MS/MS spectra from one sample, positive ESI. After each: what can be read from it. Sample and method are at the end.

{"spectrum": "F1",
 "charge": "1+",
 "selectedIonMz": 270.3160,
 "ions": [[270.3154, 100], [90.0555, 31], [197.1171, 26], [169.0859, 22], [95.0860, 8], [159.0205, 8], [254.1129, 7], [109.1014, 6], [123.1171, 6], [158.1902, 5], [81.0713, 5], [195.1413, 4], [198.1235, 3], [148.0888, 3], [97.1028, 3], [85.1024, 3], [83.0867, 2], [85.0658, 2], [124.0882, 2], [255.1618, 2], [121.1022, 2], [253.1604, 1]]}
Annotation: Composition C18H40N+; not identified further. This scan alone may not settle the call. RT 5.1 min.

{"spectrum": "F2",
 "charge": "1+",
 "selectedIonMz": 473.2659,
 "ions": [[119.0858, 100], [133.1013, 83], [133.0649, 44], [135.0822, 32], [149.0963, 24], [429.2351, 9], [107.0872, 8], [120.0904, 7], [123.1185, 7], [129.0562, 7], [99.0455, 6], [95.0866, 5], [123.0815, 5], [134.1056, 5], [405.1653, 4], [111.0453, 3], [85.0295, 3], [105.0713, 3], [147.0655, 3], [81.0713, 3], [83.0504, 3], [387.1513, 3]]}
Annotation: Fragments with one fitting formula: 149.0963 C10H13O+, 133.1013 C10H13+, 119.0858 C9H11+. No confident formula. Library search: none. RT 5.1 min.

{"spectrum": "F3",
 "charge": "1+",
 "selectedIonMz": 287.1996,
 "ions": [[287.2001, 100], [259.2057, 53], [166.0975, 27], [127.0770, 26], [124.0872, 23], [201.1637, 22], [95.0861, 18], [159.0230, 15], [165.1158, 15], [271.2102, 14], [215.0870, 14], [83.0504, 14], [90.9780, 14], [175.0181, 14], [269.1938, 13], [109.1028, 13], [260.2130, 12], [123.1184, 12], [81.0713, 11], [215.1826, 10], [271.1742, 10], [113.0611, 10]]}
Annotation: Losses from the precursor: CO to 259.2057. Best ion formula, uncertain: C19H27O2+. This scan alone may not settle the call. RT 5.1 min.

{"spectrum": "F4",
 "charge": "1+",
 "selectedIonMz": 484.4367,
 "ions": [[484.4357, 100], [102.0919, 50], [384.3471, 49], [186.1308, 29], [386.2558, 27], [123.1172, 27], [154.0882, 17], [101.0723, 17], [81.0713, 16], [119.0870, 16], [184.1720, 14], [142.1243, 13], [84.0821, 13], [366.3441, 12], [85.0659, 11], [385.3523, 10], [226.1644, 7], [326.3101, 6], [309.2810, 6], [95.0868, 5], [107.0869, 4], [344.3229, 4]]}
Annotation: Composition C29H58NO4+; not identified further. This scan alone may not settle the call. RT 5.1 min.

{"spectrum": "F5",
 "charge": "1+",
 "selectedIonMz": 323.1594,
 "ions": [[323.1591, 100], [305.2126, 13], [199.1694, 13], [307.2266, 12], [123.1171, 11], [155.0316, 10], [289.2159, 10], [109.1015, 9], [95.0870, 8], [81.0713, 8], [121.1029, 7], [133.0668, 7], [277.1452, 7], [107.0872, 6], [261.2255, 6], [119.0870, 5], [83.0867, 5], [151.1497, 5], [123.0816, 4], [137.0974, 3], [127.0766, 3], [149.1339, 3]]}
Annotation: Fragments with one fitting formula: 109.1015 C8H13+. No confident formula. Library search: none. RT 5.1 min.

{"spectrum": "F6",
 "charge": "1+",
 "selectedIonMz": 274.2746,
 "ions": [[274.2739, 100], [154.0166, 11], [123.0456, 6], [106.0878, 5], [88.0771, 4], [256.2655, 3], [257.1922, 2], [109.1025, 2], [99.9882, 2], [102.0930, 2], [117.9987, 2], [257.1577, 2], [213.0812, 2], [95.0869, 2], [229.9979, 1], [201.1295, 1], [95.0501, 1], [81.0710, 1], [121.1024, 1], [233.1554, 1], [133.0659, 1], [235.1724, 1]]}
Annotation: Likely formula C16H32O2 ([M+NH4]+, ion C16H36NO2+). RT 5.1 min.

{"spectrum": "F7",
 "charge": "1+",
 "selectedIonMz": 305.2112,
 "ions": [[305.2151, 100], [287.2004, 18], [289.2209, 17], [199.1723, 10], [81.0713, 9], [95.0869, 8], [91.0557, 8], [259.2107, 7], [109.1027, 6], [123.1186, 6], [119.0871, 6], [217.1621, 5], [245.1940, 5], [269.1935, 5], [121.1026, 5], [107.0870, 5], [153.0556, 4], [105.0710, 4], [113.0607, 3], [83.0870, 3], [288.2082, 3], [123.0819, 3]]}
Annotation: Losses from the precursor: H2O to 287.2004. No confident formula. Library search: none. RT 5.1 min.

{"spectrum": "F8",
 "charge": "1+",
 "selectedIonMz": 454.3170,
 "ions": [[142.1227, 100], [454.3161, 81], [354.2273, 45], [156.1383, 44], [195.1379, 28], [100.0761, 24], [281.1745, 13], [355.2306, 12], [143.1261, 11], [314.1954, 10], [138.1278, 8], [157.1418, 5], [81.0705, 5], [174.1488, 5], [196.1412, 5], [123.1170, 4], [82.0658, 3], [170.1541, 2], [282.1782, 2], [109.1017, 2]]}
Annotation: Fragment formulas: 354.2273 C19H32NO5+, 142.1227 C8H16NO+. Likely formula C25H43NO6 ([M+H]+, ion C25H44NO6+). Confidence 0.77. RT 5.1 min.

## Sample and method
Listed for the study as a whole: Homo sapiens, environmental samples
MS platform: Orbitrap (Q-Exactive)
Study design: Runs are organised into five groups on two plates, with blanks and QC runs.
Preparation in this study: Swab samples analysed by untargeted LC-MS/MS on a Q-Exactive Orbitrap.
Material: swab
